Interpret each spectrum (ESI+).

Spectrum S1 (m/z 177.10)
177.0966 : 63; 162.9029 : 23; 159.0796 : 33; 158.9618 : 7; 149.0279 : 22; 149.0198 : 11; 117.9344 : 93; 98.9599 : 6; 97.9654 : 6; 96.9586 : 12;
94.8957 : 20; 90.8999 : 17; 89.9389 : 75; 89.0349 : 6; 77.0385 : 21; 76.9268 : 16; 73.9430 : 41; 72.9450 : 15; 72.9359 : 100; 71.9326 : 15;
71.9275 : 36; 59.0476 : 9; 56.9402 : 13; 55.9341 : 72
Likely inorganic or metal-containing ion. Elutes at 4.7 min.

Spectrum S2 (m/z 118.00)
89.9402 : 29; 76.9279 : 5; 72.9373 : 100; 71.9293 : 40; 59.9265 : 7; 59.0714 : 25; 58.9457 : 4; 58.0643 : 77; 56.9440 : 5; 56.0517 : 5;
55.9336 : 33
Likely inorganic or metal-containing ion. Elutes at 4.7 min.

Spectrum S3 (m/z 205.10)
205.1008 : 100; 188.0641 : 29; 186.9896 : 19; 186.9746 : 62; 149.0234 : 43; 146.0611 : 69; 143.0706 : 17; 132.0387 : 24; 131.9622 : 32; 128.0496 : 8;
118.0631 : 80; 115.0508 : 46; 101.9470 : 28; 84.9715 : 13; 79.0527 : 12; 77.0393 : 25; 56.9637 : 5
Unknown. The spectrum may be mixed. Elutes at 4.7 min.

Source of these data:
Organism or sample type: Mus musculus
Instrument: ABI Sciex 5600 TripleTOF
Study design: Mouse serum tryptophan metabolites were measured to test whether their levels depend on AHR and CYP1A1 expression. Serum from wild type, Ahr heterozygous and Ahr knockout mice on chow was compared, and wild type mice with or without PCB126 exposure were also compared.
Genotype: wild type
Treatment: untreated control
Material: serum
This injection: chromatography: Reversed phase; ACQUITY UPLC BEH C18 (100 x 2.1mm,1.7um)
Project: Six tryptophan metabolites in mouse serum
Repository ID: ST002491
